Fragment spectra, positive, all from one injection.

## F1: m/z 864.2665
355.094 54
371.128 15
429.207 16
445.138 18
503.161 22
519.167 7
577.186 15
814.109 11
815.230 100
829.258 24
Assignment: Reads as siloxane background ion. This scan alone may not settle the call. Confidence 0.93. Retention time: 18.9 min.

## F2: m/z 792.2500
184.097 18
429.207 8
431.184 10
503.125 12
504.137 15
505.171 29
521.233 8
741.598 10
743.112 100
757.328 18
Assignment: Reads as siloxane background ion. This scan alone may not settle the call. Confidence 0.93. Retention time: 17.3 min.

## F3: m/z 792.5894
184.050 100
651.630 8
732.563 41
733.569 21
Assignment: Probably PC 38:4, C46H84NO8P, as [M+H-H2O]+. Confidence 0.79. Retention time: 19.5 min.

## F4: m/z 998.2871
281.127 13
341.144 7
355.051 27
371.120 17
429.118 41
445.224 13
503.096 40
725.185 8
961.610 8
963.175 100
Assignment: Reads as siloxane background ion. This scan alone may not settle the call. Confidence 0.93. Retention time: 19.1 min.

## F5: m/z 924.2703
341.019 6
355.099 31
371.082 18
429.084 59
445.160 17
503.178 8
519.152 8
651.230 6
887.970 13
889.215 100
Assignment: Reads as siloxane background ion. This scan alone may not settle the call. Confidence 0.93. Retention time: 17.6 min.

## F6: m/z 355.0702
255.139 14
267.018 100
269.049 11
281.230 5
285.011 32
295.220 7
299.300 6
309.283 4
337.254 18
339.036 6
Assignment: Reads as siloxane background ion. This scan alone may not settle the call. Confidence 0.93. Retention time: 17.3 min.

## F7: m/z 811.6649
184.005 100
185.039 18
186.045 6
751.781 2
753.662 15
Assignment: Tentative composition C47H92N2O6P+. This scan alone may not settle the call. Retention time: 19.4 min.

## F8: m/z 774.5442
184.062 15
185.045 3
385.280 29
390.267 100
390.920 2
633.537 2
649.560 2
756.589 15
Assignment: Tentative composition C45H77NO7P+. This scan alone may not settle the call. Confidence 0.77. Retention time: 19.9 min.

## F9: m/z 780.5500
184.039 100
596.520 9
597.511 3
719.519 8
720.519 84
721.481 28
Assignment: C44H79NO8P+; most likely C44H78NO8P as [M+H]+. No structure assigned. Confidence 0.79. Retention time: 17.6 min.
Fragment ions: m/z 184.039 C11H6NO2+; m/z 721.481 C41H70O8P+

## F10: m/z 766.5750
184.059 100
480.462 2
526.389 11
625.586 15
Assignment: Tentative composition C44H81NO7P+. Retention time: 19.6 min.

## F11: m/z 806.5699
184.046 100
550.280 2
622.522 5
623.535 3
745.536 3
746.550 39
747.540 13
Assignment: Tentative composition C46H81NO8P+. This scan alone may not settle the call. Retention time: 18.6 min.

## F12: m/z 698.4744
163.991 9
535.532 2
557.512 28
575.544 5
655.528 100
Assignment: Composition C36H70NNaO8P+; not identified further. This scan alone may not settle the call. Much of the strong signal is not assigned to this ion. Retention time: 18.1 min.

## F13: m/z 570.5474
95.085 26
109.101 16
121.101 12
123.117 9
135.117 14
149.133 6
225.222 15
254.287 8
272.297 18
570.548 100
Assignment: Tentative composition C35H72NO4+. This scan alone may not settle the call. Confidence 0.69. Retention time: 19.9 min.
Fragment ions: m/z 95.085 C7H11+; m/z 109.101 C8H13+; m/z 121.101 C9H13+; m/z 123.117 C9H15+; m/z 135.117 C10H15+; m/z 149.133 C11H17+; m/z 225.222 C15H29O+; m/z 570.548 C35H72NO4+ precursor

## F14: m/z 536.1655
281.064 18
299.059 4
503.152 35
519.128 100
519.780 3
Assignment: Reads as siloxane background ion. This scan alone may not settle the call. Confidence 0.93. Retention time: 18.7 min.

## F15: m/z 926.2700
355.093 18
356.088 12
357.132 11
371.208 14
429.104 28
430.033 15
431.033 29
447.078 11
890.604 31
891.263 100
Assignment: Reads as siloxane background ion. This scan alone may not settle the call. Confidence 0.91. Retention time: 17.7 min.

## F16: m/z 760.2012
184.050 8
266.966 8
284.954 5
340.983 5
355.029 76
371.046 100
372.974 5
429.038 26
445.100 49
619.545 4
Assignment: Reads as siloxane background ion. This scan alone may not settle the call. Confidence 0.93. Retention time: 17.8 min.

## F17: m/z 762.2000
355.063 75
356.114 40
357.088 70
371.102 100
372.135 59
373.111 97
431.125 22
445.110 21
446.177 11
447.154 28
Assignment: Reads as siloxane background ion. This scan alone may not settle the call. Confidence 0.93. Retention time: 18.0 min.

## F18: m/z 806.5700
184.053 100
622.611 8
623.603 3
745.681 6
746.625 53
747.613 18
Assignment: C46H81NO8P+; most likely C46H80NO8P as [M+H]+. No structure assigned. Confidence 0.78. Retention time: 17.9 min.

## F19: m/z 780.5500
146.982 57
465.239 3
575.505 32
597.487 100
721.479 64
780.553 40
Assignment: C42H80NNaO8P+; most likely C42H80NO8P as [M+Na]+. No structure assigned. Class: Glycerophospholipids. Confidence 0.83. Retention time: 18.9 min.
Fragment ions: m/z 146.982 C2H5NaO4P+; m/z 575.505 C37H67O4+; m/z 721.479 C39H71NaO8P+; m/z 780.553 C42H80NNaO8P+ precursor

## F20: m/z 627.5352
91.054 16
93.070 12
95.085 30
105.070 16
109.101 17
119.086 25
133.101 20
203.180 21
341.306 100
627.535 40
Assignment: Tentative composition C41H71O4+. Retention time: 17.2 min.
Fragment ions: m/z 91.054 C7H7+; m/z 93.070 C7H9+; m/z 95.085 C7H11+; m/z 105.070 C8H9+; m/z 109.101 C8H13+; m/z 119.086 C9H11+; m/z 133.101 C10H13+; m/z 203.180 C15H23+; m/z 341.306 C21H41O3+; m/z 627.535 C41H71O4+ precursor

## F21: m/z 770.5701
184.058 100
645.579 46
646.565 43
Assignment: Tentative composition C43H81NO8P+. Retention time: 18.2 min.

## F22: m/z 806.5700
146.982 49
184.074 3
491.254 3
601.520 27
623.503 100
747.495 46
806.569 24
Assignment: Probably PC 36:3, C44H82NO8P, as [M+Na]+. Confidence 0.83. Retention time: 19.6 min.
Fragment ions: m/z 146.982 C2H5NaO4P+; m/z 747.495 C41H73NaO8P+; m/z 806.569 C44H82NNaO8P+ precursor

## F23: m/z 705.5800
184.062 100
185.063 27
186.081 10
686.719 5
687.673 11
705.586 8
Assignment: Tentative composition C40H82O7P+. This scan alone may not settle the call. Much of the strong signal is not assigned to this ion. Retention time: 18.5 min.

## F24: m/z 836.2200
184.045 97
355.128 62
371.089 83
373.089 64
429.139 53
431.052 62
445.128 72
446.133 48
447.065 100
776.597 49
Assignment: Reads as siloxane background ion. This scan alone may not settle the call. Confidence 0.93. Retention time: 19.6 min.

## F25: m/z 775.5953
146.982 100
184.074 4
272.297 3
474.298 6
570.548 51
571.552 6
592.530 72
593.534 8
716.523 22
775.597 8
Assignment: Tentative composition C42H84N2O8P+. This scan alone may not settle the call. Confidence 0.80. Retention time: 19.4 min.
Fragment ions: m/z 474.298 C24H45NO6P+; m/z 592.530 C37H70NO4+; m/z 716.523 C39H75NO8P+; m/z 775.597 C42H84N2O8P+ precursor

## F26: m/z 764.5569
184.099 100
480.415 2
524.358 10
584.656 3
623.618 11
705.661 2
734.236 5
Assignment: Tentative composition C44H79NO7P+. This scan alone may not settle the call. Much of the strong signal is not assigned to this ion. Retention time: 18.4 min.

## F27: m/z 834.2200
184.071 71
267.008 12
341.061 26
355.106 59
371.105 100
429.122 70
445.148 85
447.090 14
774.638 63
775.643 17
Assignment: Reads as siloxane background ion. This scan alone may not settle the call. Confidence 0.93. Retention time: 19.6 min.

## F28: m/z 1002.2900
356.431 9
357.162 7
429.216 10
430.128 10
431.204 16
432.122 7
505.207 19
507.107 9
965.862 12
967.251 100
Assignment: Reads as siloxane background ion. This scan alone may not settle the call. Confidence 0.89. Retention time: 19.1 min.

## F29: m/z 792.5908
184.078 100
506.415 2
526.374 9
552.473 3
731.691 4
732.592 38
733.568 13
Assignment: Tentative composition C46H83NO7P+. Much of the strong signal is not assigned to this ion. Retention time: 19.9 min.

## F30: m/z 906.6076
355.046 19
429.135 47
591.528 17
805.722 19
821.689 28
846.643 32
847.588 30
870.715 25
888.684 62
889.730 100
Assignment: Tentative composition C47H89NO13P+. Another ion of the same compound would help confirm this. Much of the strong signal is not assigned to this ion. Retention time: 17.8 min.

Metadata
Acquired on: LTQ Velos ETD
Preparation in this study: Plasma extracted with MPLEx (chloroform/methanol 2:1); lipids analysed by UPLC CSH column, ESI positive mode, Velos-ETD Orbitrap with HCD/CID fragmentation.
Method: LC-MS/MS lipidomics, positive mode
Run type: pooled QC
Study: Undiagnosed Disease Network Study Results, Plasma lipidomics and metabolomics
